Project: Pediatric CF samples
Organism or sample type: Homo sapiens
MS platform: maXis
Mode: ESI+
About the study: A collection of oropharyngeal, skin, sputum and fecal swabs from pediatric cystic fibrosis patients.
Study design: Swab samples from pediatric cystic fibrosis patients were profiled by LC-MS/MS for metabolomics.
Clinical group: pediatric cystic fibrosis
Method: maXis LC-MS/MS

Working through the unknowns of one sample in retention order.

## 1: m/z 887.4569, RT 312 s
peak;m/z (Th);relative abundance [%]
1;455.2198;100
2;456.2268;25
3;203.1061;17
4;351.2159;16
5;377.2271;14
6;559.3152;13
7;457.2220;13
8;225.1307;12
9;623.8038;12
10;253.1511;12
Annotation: Ion formula probably C42H72NaO18+.
Peaks:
- 203.1061 C13H15O2+
- 351.2159 C20H31O5+

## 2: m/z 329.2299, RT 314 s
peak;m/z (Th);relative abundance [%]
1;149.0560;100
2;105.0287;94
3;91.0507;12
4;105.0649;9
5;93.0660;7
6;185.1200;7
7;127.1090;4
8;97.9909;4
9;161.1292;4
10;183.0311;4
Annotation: Ion formula probably C18H33O5+. A better scan would help confirm this. Some main peaks are unassigned, so the spectrum may be mixed.

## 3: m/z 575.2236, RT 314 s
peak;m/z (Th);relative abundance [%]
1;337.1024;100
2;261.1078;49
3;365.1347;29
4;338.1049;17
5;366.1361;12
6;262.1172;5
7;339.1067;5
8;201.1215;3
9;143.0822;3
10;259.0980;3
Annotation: Ion formula probably C31H36NaO9+. Estimated probability 0.60.
Peaks:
- 261.1078 C13H18NaO4+
- 337.1024 C18H18NaO5+
- 365.1347 C20H22NaO5+

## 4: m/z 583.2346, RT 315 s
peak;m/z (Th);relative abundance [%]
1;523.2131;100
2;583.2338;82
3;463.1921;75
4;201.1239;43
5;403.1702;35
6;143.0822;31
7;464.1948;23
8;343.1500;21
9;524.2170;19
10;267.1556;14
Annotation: Ion C26H40NaO13+, likely [M+Na]+ of C26H40O13; structure open. Estimated probability 0.70.
Peaks:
- 201.1239 C12H18NaO+
- 267.1556 C13H24NaO4+
- 343.1500 C18H24NaO5+
- 403.1702 C20H28NaO7+ (C6H12O6 lost)
- 463.1921 C22H32NaO9+ (C4H8O4 lost)
- 523.2131 C24H36NaO11+ (C2H4O2 lost)
- 583.2338 C26H40NaO13+ precursor

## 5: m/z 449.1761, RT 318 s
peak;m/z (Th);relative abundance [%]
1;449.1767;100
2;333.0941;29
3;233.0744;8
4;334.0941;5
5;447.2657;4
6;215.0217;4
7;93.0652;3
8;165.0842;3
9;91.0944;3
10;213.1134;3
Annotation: Ion formula probably C21H30NaO9+. A better scan would help confirm this.

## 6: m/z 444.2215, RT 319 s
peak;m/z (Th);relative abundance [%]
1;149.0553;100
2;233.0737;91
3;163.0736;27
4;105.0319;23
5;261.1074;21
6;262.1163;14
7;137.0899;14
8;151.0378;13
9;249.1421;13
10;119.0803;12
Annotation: Ion formula probably C21H34NO9+. This ion alone may not settle the call. Some main peaks are unassigned, so the spectrum may be mixed.

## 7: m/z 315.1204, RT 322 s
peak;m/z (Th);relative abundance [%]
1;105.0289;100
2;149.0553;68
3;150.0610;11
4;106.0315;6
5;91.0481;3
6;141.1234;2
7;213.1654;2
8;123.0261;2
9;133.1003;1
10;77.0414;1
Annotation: The ion is C18H19O5+. A better scan would help confirm this. Some main peaks are unassigned, so the spectrum may be mixed.

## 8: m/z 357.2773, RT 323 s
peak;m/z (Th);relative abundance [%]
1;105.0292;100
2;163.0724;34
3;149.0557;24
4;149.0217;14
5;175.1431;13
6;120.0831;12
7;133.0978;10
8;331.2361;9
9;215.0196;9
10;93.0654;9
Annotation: No confident formula. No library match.

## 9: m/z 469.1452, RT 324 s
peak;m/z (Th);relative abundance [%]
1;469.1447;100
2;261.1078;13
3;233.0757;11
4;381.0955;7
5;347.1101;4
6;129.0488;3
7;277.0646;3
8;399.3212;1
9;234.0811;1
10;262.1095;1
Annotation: Ion formula probably C23H26NaO9+. A better scan would help confirm this. Estimated probability 0.81.
Peaks:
- 261.1078 C13H18NaO4+
- 381.0955 C21H17O7+ (C2H9NaO2 lost)
- 469.1447 C23H26NaO9+ precursor

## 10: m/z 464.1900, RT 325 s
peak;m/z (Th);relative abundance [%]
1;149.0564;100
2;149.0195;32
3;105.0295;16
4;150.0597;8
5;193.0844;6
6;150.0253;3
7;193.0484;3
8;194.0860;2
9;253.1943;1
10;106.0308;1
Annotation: The ion is C23H30NO9+. A better scan would help confirm this. Some main peaks are unassigned, so the spectrum may be mixed.

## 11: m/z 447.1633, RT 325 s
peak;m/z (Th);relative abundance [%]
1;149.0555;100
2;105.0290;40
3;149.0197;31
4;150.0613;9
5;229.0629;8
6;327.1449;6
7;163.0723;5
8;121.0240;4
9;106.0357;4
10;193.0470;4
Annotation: Ion formula probably C23H27O9+. This ion alone may not settle the call. Some main peaks are unassigned, so the spectrum may be mixed.

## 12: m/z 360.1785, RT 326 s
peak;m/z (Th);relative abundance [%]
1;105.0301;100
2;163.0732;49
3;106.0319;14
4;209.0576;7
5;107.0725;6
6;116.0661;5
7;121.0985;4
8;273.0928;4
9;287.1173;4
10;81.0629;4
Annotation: Ion formula probably C20H26NO5+. Some main peaks are unassigned, so the spectrum may be mixed.

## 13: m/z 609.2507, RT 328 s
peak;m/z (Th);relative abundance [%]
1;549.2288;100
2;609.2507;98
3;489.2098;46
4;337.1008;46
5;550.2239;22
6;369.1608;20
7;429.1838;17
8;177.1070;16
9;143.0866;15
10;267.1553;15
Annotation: Precursor loses C2H4O2 to 549.2288. No confident formula. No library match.

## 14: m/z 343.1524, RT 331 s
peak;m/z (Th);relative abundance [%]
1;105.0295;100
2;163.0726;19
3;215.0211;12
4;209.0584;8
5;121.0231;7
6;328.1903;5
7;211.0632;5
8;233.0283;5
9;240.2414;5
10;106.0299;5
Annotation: Ion C20H23O5+, likely [M+H]+ of C20H22O5; structure open. Some main peaks are unassigned, so the spectrum may be mixed.

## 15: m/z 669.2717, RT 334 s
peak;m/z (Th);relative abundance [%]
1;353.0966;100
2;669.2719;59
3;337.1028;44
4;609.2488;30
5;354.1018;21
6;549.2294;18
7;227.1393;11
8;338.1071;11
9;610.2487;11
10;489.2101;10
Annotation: Ion formula probably C30H46NaO15+. Estimated probability 0.69.
Peaks:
- 227.1393 C14H20NaO+
- 489.2101 C24H34NaO9+ (C6H12O6 lost)
- 609.2488 C28H42NaO13+ (C2H4O2 lost)
- 669.2719 C30H46NaO15+ precursor

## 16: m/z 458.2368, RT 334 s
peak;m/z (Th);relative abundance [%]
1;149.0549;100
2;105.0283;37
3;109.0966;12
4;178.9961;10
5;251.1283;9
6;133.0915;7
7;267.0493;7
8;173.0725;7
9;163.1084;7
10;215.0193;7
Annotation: Ion formula probably C22H36NO9+. Some main peaks are unassigned, so the spectrum may be mixed.

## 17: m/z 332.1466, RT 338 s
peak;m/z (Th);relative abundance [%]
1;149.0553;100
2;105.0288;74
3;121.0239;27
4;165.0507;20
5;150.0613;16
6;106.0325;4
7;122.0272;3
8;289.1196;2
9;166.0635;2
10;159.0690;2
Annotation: Ion formula probably C18H22NO5+. A better scan would help confirm this. Some main peaks are unassigned, so the spectrum may be mixed.

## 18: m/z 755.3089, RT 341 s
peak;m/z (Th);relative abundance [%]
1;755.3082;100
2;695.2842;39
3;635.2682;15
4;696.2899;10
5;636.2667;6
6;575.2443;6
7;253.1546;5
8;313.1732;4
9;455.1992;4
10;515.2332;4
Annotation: Ion formula probably C34H52NaO17+. Estimated probability 0.67.
Peaks:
- 253.1546 C16H22NaO+
- 515.2332 C21H39O14+
- 575.2443 C28H40NaO11+ (C6H12O6 lost)
- 695.2842 C32H48NaO15+ (C2H4O2 lost)
- 755.3082 C34H52NaO17+ precursor

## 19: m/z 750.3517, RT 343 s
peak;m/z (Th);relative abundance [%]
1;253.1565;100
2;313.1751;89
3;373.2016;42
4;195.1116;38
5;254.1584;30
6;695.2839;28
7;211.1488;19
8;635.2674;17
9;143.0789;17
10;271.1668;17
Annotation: Ion formula probably C34H56NO17+. This ion alone may not settle the call.

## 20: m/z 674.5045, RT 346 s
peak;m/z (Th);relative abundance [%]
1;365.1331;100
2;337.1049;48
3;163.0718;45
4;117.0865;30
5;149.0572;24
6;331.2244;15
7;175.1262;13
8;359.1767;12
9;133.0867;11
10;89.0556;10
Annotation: Ion formula probably C33H72NO12+. This spectrum alone may not be enough to confirm it.

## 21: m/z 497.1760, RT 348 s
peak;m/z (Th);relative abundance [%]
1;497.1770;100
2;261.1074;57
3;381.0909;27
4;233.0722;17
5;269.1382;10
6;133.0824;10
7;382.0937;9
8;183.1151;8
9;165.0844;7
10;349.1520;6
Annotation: Ion formula probably C25H30NaO9+. A better scan would help confirm this.

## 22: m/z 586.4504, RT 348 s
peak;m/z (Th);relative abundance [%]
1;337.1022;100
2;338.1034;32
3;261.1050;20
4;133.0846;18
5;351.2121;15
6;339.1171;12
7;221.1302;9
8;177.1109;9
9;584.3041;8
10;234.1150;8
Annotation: Ion formula probably C29H64NO10+. This spectrum alone may not be enough to confirm it. Some main peaks are unassigned, so the spectrum may be mixed.

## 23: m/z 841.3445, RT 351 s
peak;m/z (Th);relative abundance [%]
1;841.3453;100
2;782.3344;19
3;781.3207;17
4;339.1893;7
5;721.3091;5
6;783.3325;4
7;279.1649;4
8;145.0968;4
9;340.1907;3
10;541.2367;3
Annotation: Precursor loses C2H4O2 to 781.3207. Fragments with one fitting formula: 145.0968 C6H13N2O2+. No confident formula. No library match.

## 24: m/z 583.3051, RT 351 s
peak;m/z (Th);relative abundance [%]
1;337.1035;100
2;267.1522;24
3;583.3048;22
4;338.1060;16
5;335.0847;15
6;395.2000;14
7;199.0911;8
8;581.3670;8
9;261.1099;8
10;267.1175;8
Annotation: Ion formula probably C28H48NaO11+. This ion alone may not settle the call. Some main peaks are unassigned, so the spectrum may be mixed.

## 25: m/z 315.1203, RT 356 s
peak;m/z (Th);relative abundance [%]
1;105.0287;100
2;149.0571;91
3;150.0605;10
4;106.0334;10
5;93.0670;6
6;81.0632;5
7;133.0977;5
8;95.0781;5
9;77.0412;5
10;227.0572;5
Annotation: [M+H]+ of C18H18O5; best candidate, uncertain: Diethylene glycol dibenzoate, O=C(OCCOCCOC(=O)c1ccccc1)c1ccccc1. Some main peaks are unassigned, so the spectrum may be mixed.

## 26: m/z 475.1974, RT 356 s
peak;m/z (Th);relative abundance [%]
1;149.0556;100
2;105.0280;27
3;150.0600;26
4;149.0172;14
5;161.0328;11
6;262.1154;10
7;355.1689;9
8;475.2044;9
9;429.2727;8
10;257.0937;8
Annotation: Ion formula probably C26H27N4O5+. A better scan would help confirm this. Estimated probability 0.78.
Peaks:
- 149.0556 C4H9N2O4+

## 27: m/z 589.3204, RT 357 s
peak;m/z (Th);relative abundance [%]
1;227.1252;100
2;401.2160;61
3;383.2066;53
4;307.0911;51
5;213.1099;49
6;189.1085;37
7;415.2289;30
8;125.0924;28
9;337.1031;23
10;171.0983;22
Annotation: The ion is C29H49O12+. A better scan would help confirm this. Some main peaks are unassigned, so the spectrum may be mixed.

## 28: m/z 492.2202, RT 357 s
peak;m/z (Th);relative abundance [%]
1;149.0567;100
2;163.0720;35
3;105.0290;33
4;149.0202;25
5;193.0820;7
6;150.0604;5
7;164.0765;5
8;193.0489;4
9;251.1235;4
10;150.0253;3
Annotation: Ion formula probably C25H34NO9+. A better scan would help confirm this. Some main peaks are unassigned, so the spectrum may be mixed.

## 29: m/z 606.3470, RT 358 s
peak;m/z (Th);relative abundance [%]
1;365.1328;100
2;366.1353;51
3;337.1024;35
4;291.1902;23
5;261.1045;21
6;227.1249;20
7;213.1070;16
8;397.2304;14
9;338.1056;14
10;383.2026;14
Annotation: Ion formula probably C29H52NO12+. A better scan would help confirm this.

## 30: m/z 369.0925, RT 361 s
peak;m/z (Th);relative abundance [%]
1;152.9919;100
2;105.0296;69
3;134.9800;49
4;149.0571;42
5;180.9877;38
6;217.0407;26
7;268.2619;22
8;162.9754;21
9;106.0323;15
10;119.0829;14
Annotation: Ion formula probably C18H18NaO7+. A better scan would help confirm this. Some main peaks are unassigned, so the spectrum may be mixed.

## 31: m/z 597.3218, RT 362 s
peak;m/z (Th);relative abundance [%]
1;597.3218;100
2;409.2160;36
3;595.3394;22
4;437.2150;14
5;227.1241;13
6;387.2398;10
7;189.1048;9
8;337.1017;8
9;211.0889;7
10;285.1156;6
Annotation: The ion is C29H50NaO11+. A better scan would help confirm this.

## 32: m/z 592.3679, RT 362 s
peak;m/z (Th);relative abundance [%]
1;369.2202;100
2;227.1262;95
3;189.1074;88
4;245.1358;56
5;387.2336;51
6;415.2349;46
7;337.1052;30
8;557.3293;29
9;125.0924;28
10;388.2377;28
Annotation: The ion is C29H54NO11+. A better scan would help confirm this.

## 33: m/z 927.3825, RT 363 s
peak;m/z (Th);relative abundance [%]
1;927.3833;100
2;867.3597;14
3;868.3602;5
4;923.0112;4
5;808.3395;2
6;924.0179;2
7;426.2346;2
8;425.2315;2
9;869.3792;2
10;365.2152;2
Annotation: Precursor loses C2H4O2 to 867.3597. No confident formula. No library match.

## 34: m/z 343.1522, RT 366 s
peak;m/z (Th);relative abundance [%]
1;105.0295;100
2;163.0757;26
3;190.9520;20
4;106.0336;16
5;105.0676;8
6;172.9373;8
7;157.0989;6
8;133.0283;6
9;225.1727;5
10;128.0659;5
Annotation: The ion is C20H23O5+. Some main peaks are unassigned, so the spectrum may be mixed.
